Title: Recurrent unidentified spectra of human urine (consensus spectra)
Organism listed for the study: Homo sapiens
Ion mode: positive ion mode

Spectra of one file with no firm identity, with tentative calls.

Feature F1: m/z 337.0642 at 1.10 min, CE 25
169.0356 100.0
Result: Ion formula C10H9N8O6+; adduct and structure open. A better scan would help confirm this. Confidence 0.94.
Peak formulas, by exact mass: m/z 169.0356 C5H5N4O3+ (C5H4N4O3 lost)

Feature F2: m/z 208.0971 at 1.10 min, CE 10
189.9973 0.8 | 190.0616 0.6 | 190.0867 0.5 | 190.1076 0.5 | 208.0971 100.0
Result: Likely formula C11H13NO3 ([M+H]+, ion C11H14NO3+).

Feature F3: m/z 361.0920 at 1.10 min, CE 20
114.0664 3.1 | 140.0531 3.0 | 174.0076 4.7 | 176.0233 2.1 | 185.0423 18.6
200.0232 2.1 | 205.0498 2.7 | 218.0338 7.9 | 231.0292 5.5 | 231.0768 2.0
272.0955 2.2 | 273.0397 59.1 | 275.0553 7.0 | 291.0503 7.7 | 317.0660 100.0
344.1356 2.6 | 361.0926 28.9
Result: Likely formula C18H16O8 ([M+H]+, ion C18H17O8+). Confidence 0.78.
Peak formulas, by exact mass: m/z 231.0292 C12H7O5+ (C6H10O3 lost) | m/z 273.0397 C14H9O6+ (C4H8O2 lost) | m/z 275.0553 C14H11O6+ (C4H6O2 lost) | m/z 291.0503 C14H11O7+ (C4H6O lost) | m/z 317.0660 C16H13O7+ (C2H4O lost) | m/z 361.0926 precursor

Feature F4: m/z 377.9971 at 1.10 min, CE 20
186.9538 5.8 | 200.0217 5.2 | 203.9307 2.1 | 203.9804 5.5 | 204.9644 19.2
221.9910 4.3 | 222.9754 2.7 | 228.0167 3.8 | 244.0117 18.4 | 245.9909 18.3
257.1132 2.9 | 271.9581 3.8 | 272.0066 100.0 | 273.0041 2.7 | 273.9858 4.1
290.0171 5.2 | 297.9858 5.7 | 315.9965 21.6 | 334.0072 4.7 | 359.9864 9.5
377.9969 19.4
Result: Candidate ion formulas, none certain: C10H9N3O11P+ (94% of fragment height).

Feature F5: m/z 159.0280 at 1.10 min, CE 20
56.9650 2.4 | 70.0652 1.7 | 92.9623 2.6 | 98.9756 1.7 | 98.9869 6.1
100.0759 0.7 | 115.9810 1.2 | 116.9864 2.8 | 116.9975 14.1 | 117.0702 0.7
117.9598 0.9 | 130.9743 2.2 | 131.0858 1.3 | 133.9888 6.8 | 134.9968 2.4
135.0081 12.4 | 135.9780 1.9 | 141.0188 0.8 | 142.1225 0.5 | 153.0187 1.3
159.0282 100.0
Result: By mass alone: 141.0188 C6H5O4+.

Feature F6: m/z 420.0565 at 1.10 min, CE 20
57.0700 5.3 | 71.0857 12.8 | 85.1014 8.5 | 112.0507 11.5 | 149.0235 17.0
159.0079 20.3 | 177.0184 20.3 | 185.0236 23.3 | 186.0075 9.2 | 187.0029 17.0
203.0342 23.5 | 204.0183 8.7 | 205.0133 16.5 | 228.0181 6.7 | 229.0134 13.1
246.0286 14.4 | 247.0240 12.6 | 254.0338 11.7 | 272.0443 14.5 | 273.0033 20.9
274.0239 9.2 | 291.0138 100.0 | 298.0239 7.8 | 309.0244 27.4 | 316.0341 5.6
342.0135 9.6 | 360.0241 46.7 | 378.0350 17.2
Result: Reads as metal adduct ion. Confidence 0.62.

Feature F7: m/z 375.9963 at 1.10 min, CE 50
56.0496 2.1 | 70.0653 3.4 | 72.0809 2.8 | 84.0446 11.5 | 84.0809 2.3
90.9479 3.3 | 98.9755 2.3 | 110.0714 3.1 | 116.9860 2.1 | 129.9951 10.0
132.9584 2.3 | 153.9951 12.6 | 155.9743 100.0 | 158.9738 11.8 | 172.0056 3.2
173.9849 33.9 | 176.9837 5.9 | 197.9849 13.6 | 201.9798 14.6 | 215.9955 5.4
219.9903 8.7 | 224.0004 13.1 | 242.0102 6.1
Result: Reads as inorganic or metal-containing ion. A better scan would help confirm this. Confidence 0.78.

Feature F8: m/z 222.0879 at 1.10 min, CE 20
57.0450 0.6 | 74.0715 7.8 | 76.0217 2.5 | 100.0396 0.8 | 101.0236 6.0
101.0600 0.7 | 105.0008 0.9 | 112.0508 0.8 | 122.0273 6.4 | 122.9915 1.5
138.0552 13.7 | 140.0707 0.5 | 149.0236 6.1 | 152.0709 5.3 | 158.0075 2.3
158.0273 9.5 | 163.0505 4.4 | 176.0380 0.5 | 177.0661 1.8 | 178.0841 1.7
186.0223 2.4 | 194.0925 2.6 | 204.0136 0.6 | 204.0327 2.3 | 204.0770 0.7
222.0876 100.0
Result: Neutral losses: CO to 194.0925, CH3NO to 177.0661. By mass alone: 152.0709 C8H10NO2+, 138.0552 C7H8NO2+, 112.0508 C4H6N3O+, 101.0600 C5H9O2+, 101.0236 C4H5O3+, 100.0396 C4H6NO2+, 74.0715 C2H8N3+.

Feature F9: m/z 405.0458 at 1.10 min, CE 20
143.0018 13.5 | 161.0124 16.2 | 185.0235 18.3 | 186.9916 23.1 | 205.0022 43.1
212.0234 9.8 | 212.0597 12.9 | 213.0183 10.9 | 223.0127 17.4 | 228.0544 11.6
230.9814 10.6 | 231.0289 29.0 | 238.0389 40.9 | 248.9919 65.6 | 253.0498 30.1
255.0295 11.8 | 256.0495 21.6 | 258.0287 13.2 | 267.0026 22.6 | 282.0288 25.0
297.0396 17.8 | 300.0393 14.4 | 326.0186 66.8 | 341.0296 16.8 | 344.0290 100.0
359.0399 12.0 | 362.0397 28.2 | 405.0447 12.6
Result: Neutral losses: HNCO to 362.0397, CH2O2 to 359.0399, CH2O2 + H2O to 341.0296.

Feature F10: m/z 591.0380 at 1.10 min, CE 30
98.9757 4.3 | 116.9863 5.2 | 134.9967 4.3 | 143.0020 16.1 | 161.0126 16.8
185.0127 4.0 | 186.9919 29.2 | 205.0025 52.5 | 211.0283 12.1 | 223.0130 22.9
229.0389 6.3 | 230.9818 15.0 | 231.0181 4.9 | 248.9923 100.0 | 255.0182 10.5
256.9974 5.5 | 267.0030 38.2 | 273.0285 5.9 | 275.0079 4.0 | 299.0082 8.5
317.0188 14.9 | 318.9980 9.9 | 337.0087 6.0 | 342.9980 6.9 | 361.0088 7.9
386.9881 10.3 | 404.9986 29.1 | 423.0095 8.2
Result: Candidate ion formulas, none certain: C15H21N4O17P2+ (100% of fragment height).

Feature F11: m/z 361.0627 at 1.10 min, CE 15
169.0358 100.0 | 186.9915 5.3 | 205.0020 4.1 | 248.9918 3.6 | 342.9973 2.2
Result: Candidate ion formulas, none certain: C11H21O9S2+ (80% of fragment height).

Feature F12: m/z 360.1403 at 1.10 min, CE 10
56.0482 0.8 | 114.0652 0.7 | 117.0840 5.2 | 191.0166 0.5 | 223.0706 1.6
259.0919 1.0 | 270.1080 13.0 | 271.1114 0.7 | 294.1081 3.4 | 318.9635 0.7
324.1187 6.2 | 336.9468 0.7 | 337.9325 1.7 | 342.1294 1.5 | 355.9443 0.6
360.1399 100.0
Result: Likely Cn1cc(C2OC(CO)C(O)C2O)c(=O)n(CCC(N)C(=O)O)c1=O (C14H21N3O8, [M+H]+). Confidence 0.72.
Peak formulas, by exact mass: m/z 259.0919 C10H15N2O6+ (piece *n1c(=O)c(C2OC(CO)C(O)C2O)cn(C)c1=O) | m/z 270.1080 C11H16N3O5+ (C3H6O3 lost) | m/z 294.1081 C13H16N3O5+ (CH6O3 lost) | m/z 324.1187 C14H18N3O6+ (2 H2O lost) | m/z 342.1294 C14H20N3O7+ (H2O lost) | m/z 360.1399 precursor

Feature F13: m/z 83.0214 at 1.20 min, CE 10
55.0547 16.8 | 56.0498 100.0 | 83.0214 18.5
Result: Ion formula probably CH4N2NaO+.

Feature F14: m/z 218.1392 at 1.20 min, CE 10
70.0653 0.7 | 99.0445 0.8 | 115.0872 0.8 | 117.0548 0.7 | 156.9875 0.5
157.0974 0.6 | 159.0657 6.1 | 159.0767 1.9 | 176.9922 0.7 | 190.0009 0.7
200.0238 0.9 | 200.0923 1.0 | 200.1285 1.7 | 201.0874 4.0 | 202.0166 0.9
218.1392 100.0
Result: Ion formula C10H20NO4+; adduct and structure open.

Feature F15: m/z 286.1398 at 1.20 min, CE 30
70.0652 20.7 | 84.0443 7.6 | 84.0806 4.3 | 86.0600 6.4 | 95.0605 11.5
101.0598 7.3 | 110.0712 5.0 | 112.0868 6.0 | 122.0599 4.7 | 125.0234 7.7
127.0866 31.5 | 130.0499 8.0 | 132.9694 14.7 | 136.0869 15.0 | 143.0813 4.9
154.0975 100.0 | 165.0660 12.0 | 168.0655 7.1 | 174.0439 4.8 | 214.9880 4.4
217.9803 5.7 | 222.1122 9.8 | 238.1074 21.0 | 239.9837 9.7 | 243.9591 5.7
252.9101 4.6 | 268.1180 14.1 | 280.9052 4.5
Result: Ion formula probably C12H20N3O5+. This spectrum alone may not be enough to confirm it. Confidence 0.71.
Peak formulas, by exact mass: m/z 70.0652 C4H8N+ | m/z 84.0443 C4H6NO+ | m/z 84.0806 C5H10N+ | m/z 86.0600 C4H8NO+ | m/z 95.0605 C5H7N2+ (C7H13NO5 lost) | m/z 101.0598 C5H9O2+ (C7H11N3O3 lost) | m/z 110.0712 C5H8N3+ (C7H12O5 lost) | m/z 112.0868 C5H10N3+ (C7H10O5 lost) | m/z 122.0599 C7H8NO+ (C5H12N2O4 lost) | m/z 125.0234 C6H5O3+ (C6H15N3O2 lost) | m/z 127.0866 C6H11N2O+ (C6H9NO4 lost) | m/z 130.0499 C5H8NO3+ (C7H12N2O2 lost) | m/z 136.0869 C7H10N3+ (C5H10O5 lost) | m/z 143.0813 C6H11N2O2+ (C6H9NO3 lost) | m/z 154.0975 C7H12N3O+ (C5H8O4 lost) | m/z 165.0660 C8H9N2O2+ (C4H11NO3 lost) | m/z 168.0655 C8H10NO3+ (C4H10N2O2 lost)

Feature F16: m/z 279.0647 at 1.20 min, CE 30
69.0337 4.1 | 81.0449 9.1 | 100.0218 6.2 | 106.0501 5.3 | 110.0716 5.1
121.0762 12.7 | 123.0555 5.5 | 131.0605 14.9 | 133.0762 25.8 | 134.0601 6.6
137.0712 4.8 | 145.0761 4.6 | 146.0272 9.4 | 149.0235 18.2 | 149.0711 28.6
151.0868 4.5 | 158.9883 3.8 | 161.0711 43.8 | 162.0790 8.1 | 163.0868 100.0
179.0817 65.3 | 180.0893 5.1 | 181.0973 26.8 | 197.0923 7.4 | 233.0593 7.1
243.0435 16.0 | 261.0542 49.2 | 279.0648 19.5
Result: Neutral losses: H2O to 261.0542, 2 H2O to 243.0435. Candidate ion formulas, none certain: C12H12ClN4O2+ (77% of fragment height); C9H15N2O6S+ (78% of fragment height). Top candidate: [M+H]+ of C12H11ClN4O2. Under C12H12ClN4O2+: main product ions: 261.0542 C12H10ClN4O+, 243.0435 C12H8ClN4+, 233.0593 C11H10ClN4+, 179.0817 C9H11N2O2+, 163.0868 C9H11N2O+, 161.0711 C9H9N2O+, 151.0868 C8H11N2O+, 149.0711 C8H9N2O+, 145.0761 C9H9N2+, 137.0712 C7H9N2O+, 134.0601 C8H8NO+, 133.0762 C8H9N2+, 131.0605 C8H7N2+, 123.0555 C6H7N2O+, 121.0762 C7H9N2+, 110.0716 C5H8N3+, 81.0449 C4H5N2+, 69.0337 C4H5O+.

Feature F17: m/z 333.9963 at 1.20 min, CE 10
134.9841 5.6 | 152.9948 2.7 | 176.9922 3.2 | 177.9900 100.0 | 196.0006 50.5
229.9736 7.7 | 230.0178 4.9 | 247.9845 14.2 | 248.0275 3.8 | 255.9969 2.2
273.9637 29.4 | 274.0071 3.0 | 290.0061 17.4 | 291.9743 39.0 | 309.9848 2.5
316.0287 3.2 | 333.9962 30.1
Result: Reads as metal adduct ion. Confidence 0.55.

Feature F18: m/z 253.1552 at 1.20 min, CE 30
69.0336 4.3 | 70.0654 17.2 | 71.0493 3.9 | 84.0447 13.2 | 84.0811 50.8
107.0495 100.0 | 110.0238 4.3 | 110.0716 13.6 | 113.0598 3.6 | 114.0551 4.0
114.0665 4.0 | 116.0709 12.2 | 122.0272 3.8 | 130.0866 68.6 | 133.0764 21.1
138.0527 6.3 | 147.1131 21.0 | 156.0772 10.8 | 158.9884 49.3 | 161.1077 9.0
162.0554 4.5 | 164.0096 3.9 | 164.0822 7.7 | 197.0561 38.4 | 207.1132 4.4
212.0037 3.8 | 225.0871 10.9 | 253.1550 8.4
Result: Likely formula C13H20N2O3 ([M+H]+, ion C13H21N2O3+). Confidence 0.81.
Candidates, with the chance of each: 2-amino-6-[(2-hydroxyphenyl)methylamino]hexanoic acid, NC(CCCCNCc1ccccc1O)C(=O)O as [M+H]+: 10% | O=C(O)C1(NCc2ccccc2O)CCCC1 as [M+NH4]+: 5% | 6-amino-2-[(4-hydroxyphenyl)methylamino]hexanoic acid, NCCCCC(NCc1ccc(O)cc1)C(=O)O as [M+H]+: 3% | not listed: 82%
Peak formulas, by exact mass: m/z 69.0336 C4H5O+ (C9H16N2O2 lost) | m/z 70.0654 C4H8N+ (C9H13NO3 lost) | m/z 84.0447 C4H6NO+ (C9H15NO2 lost) | m/z 84.0811 C5H10N+ (C8H11NO3 lost) | m/z 107.0495 C7H7O+ (C6H14N2O2 lost) | m/z 110.0238 C5H4NO2+ (C8H17NO lost) | m/z 116.0709 C5H10NO2+ (C8H11NO lost) | m/z 130.0866 C6H12NO2+ (C7H9NO lost) | m/z 133.0764 C8H9N2+ (C5H12O3 lost) | m/z 147.1131 C6H15N2O2+ (C7H6O lost) | m/z 161.1077 C10H13N2+ (C3H8O3 lost) | m/z 207.1132 C11H15N2O2+ (C2H6O lost) | m/z 253.1550 precursor

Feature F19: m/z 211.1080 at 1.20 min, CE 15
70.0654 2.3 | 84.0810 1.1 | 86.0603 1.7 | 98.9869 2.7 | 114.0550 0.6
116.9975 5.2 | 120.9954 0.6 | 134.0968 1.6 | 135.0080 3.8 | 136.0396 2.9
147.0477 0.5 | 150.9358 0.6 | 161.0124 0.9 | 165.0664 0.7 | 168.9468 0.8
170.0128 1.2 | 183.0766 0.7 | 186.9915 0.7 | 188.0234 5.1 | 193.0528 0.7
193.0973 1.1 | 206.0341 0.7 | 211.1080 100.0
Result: Ion formula probably C10H15N2O3+. This spectrum alone may not be enough to confirm it.
